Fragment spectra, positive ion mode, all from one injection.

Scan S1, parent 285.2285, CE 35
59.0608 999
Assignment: Candidate ion formulas, none certain: C14H29N4O2+ (56% of fragment height). tR 1.7 min.

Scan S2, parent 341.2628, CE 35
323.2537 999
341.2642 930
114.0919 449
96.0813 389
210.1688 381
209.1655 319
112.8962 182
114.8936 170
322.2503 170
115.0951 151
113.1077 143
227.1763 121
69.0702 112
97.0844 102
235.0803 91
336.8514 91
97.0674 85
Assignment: Ion formula C18H34N3O3+; adduct and structure open. What was isolated is the M+1 isotope of that ion. tR 1.7 min.

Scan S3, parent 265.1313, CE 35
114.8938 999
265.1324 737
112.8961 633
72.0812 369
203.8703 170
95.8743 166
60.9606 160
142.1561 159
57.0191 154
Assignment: Ion formula C12H22KN2O2+; adduct and structure open. This ion alone may not settle the call. Much of the strong signal is not assigned to this ion. tR 1.7 min.

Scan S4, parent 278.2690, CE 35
59.0495 999 C3H7O+
103.0759 704 C5H11O2+
57.0702 397 C4H9+
71.0859 310 C5H11+
85.1016 300 C6H13+
121.0862 125 C5H13O3+
219.0581 75
149.0239 73
53.9123 39
86.9076 37
245.8726 34
203.7640 33
Assignment: [M+NH4]+ of C15H32O3; a weak lead is 1-[2-(2-methoxyethoxy)ethoxy]decane, CCCCCCCCCCOCCOCCOC or something close to it. Class: Organooxygen compounds. Confidence 0.52. tR 1.7 min.
Structure candidates for C15H32O3 [M+NH4]+, most likely first: 1-[2-(2-methoxyethoxy)ethoxy]decane, CCCCCCCCCCOCCOCCOC 52%; 2-(1-decoxypropan-2-yloxy)ethanol, CCCCCCCCCCOCC(C)OCCO 4%; none of these 44%

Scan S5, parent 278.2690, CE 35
59.0495 999 C3H7O+
103.0759 818 C5H11O2+
57.0702 388 C4H9+
85.1016 330 C6H13+
71.0859 322 C5H11+
121.0863 155 C5H13O3+
219.0578 72
149.0238 55
201.0474 46
73.0010 35
Assignment: [M+NH4]+ of C15H32O3; a weak lead is 1-[2-(2-methoxyethoxy)ethoxy]decane, CCCCCCCCCCOCCOCCOC or something close to it. Class: Organooxygen compounds. Confidence 0.52. tR 1.7 min.
Structure candidates for C15H32O3 [M+NH4]+, most likely first: 1-[2-(2-methoxyethoxy)ethoxy]decane, CCCCCCCCCCOCCOCCOC 52%; 2-(1-decoxypropan-2-yloxy)ethanol, CCCCCCCCCCOCC(C)OCCO 4%; none of these 44%

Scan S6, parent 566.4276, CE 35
566.4299 999 C30H56N5O5+ precursor
114.0918 294 C6H12NO+
209.1656 288 C12H21N2O+
548.4202 166 C30H54N5O4+
322.2501 136 C18H32N3O2+
435.3354 122 C24H43N4O3+
96.0810 99 C6H10N+
228.1605 76 C12H22NO3+
339.2758 43 C18H35N4O2+
226.1923 43 C12H24N3O+
86.0554 39
193.2467 39
81.0838 38
490.9264 36
280.1507 35
134.9792 35
201.1817 34
73.8769 33
149.8682 32
Assignment: [M+H]+ of C30H55N5O5; best candidate, uncertain: O=C1CCCCCNC(=O)CCCCCNC(=O)CCCCCNC(=O)CCCCCNC(=O)CCCCCN1. Confidence 0.55. tR 1.7 min.
Structure candidates for C30H55N5O5 [M+H]+, most likely first: O=C1CCCCCNC(=O)CCCCCNC(=O)CCCCCNC(=O)CCCCCNC(=O)CCCCCN1 55%; none of these 45%

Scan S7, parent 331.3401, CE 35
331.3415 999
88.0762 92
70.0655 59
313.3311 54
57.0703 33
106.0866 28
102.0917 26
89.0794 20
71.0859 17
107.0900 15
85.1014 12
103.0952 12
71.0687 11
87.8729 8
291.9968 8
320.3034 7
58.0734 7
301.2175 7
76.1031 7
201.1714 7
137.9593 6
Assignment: Ion formula C20H44NO2+; adduct and structure open. What was isolated is the M+1 isotope of that ion. Confidence 0.96. tR 1.7 min.

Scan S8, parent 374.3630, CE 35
374.3644 999 C22H48NO3+ precursor
312.3275 378 C20H42NO+
88.0762 130 C4H10NO+
102.0918 73 C5H12NO+
70.0655 68 C4H8N+
356.3541 30 C22H46NO2+
112.8961 28
57.0703 26 C4H9+
58.0654 13
Assignment: [M+H]+ of C22H47NO3; a weak lead is 2-[hexadecyl-[2-(2-hydroxyethoxy)ethyl]amino]ethanol, CCCCCCCCCCCCCCCCN(CCO)CCOCCO or something close to it. Confidence 0.60. tR 1.7 min.
Structure candidates for C22H47NO3 [M+H]+, most likely first: 2-[hexadecyl-[2-(2-hydroxyethoxy)ethyl]amino]ethanol, CCCCCCCCCCCCCCCCN(CCO)CCOCCO 60%; none of these 40%

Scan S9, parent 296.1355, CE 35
164.0939 999 C7H10N5+
296.1365 177 C12H18N5O4+ precursor
Assignment: Ion C12H18N5O4+, likely [M+H]+ of C12H17N5O4; structure open. A better scan would help confirm this. Confidence 0.71. tR 1.7 min.
Structure candidates for C12H17N5O4 [M+H]+, most likely first: N6,N6-Dimethyladenosine, CN(C)c1ncnc2c1ncn2C1OC(CO)C(O)C1O 35%; n6-ethyladenosine, CCNc1ncnc2c1ncn2C1OC(CO)C(O)C1O 4%; none of these 61%

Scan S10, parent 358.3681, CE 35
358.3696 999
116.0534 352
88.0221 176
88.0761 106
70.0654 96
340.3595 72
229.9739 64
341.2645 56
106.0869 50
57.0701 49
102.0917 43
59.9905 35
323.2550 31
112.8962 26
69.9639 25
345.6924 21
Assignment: Ion formula C22H48NO2+; adduct and structure open. tR 1.7 min.

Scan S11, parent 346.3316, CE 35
346.3328 999 C20H44NO3+ precursor
284.2957 396 C18H38NO+
88.0762 150 C4H10NO+
70.0656 88 C4H8N+
102.0918 81 C5H12NO+
112.8959 53
57.0701 45 C4H9+
86.0966 45 C5H12N+
328.3222 35 C20H42NO2+
132.8331 18
194.2061 18
59.9911 17
70.0673 16
258.8029 15
58.9986 15
Assignment: [M+H]+ of C20H43NO3; a weak lead is 2-[2-(2-hydroxyethoxy)ethyl-tetradecylamino]ethanol, CCCCCCCCCCCCCCN(CCO)CCOCCO or something close to it. Confidence 0.52. tR 1.7 min.
Structure candidates for C20H43NO3 [M+H]+, most likely first: 2-[2-(2-hydroxyethoxy)ethyl-tetradecylamino]ethanol, CCCCCCCCCCCCCCN(CCO)CCOCCO 52%; none of these 48%

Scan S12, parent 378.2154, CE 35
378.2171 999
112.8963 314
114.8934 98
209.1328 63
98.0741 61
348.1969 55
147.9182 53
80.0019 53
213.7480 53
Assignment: Ion formula C18H33KN3O3+; adduct and structure open. This ion alone may not settle the call. tR 1.7 min.

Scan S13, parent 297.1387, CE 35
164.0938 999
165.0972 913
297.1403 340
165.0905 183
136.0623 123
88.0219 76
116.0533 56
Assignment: Best ion formula, uncertain: C12H18N5O4+. What was isolated is the M+1 isotope of that ion. Confidence 0.83. tR 1.7 min.

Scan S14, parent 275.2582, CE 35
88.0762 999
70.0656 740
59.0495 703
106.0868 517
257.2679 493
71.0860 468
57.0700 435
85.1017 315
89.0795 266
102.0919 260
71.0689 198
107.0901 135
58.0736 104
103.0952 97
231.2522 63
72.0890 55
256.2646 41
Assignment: No confident match or formula. The spectrum may be mixed. tR 1.7 min.

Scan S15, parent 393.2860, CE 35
376.2610 999 C21H34N3O3+
302.1878 90
57.0703 87 C4H9+
293.1871 52 C16H25N2O3+
209.1294 50 C11H17N2O2+
292.2028 39
275.1762 34
Assignment: [M+NH4]+ of C21H33N3O3; a weak lead is CC(C)(C)C(=O)Nc1cc(NC(=O)C(C)(C)C)cc(NC(=O)C(C)(C)C)c1 or something close to it. Confidence 0.51. tR 1.7 min.
Structure candidates for C21H33N3O3 [M+NH4]+, most likely first: CC(C)(C)C(=O)Nc1cc(NC(=O)C(C)(C)C)cc(NC(=O)C(C)(C)C)c1 36%; none of these 64%

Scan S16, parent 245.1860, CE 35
86.0969 999 C5H12N+
112.8962 276
69.0701 149 C5H9+
245.1872 41 C12H25N2O3+ precursor
Assignment: Best ion formula, uncertain: C12H25N2O3+. Confidence 0.83. tR 1.7 min.
Structure candidates for C12H24N2O3 [M+H]+, most likely first: H-Ile-Leu-OH, CCC(C)C(N)C(=O)NC(CC(C)C)C(=O)O 8%; Leucylleucine, CC(C)CC(N)C(=O)NC(CC(C)C)C(=O)O 7%; H-Leu-Ile-OH, CCC(C)C(NC(=O)C(N)CC(C)C)C(=O)O 7%; CCOC(=O)C(C)(C)NC(=O)C(N)C(C)CC (in silico) 4%; none of these 74%

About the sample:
Species: Vibrio cholerae
Mass spectrometer: Thermo Fusion Orbitrap
Material: bacterial cells
Strain: N16961 background
Method: hilic pos
This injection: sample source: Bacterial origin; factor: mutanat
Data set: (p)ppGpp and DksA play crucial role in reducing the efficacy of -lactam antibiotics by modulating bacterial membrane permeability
